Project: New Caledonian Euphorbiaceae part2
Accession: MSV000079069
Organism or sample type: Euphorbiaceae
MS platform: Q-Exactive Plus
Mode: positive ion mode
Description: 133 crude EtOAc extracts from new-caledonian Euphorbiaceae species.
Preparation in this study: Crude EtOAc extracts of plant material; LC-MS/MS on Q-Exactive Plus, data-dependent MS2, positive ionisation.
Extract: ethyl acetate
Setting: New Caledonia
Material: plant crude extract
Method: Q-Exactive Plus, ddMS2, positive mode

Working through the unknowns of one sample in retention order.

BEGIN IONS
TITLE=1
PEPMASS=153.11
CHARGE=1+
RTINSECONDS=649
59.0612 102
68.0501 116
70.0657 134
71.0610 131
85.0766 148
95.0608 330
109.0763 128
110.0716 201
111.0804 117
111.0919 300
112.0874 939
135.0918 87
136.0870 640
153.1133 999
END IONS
Fragments with one fitting formula: 85.0766 C4H9N2+, 71.0610 C3H7N2+, 70.0657 C4H8N+. No confident formula. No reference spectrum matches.

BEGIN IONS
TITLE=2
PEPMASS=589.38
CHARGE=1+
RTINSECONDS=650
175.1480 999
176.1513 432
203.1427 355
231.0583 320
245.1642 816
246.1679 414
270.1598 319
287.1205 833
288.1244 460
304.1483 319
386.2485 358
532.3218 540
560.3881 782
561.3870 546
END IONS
No confident formula. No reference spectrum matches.

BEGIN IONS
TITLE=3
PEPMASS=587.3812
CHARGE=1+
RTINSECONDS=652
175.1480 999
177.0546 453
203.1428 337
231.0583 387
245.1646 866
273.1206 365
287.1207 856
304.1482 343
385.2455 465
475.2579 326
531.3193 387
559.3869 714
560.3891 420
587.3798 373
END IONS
No confident formula. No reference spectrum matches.

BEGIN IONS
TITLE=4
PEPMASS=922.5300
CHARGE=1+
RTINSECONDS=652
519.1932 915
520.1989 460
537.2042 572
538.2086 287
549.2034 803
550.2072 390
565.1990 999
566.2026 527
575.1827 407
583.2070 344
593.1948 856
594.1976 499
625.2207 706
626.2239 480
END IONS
No confident formula. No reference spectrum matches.

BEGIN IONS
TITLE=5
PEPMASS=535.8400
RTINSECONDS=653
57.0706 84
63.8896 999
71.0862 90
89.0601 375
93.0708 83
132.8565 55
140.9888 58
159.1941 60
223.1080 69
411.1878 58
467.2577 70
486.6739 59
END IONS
Reads as inorganic or metal-containing ion. A better scan would help confirm this.

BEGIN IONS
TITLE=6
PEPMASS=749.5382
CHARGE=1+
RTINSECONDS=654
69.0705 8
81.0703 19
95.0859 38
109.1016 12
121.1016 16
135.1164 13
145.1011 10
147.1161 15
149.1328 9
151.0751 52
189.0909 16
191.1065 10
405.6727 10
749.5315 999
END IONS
Fragments with one fitting formula: 149.1328 C11H17+, 145.1011 C11H13+, 121.1016 C9H13+, 109.1016 C8H13+, 95.0859 C7H11+, 81.0703 C6H9+, 69.0705 C5H9+. No confident formula. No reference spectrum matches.

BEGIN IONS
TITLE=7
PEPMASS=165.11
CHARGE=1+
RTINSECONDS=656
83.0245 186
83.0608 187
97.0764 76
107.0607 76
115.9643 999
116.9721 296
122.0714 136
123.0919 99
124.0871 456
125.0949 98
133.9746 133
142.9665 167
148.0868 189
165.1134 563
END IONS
Fragments with one fitting formula: 97.0764 C5H9N2+, 83.0608 C4H7N2+. No confident formula. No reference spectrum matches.

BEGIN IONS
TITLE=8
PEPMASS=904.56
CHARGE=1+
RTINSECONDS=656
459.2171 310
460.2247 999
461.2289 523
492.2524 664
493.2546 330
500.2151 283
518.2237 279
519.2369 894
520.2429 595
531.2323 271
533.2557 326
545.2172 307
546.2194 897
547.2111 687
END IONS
No confident formula. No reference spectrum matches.

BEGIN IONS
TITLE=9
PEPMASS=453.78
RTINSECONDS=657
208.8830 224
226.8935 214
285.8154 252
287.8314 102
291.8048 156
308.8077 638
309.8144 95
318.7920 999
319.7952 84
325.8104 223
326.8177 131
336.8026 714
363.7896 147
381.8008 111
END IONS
Reads as inorganic or metal-containing ion.

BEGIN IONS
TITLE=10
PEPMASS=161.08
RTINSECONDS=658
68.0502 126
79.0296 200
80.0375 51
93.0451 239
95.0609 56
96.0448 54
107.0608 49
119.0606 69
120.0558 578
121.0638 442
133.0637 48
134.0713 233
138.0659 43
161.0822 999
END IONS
Fragments with one fitting formula: 107.0608 C6H7N2+, 96.0448 C5H6NO+, 95.0609 C5H7N2+, 93.0451 C5H5N2+, 79.0296 C4H3N2+. No confident formula. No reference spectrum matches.

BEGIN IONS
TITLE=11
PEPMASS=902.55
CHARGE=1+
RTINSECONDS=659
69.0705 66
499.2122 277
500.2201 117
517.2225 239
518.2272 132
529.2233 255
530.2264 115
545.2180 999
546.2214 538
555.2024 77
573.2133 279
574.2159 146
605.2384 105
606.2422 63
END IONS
Likely formula C55H72N4O7 ([M+H]+, ion C55H73N4O7+). The selected precursor is its M+1 isotope peak.

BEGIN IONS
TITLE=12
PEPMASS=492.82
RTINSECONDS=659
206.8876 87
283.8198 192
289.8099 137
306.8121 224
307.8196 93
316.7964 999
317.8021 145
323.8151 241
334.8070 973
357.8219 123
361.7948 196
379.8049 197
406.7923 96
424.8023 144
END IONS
Reads as inorganic or metal-containing ion.
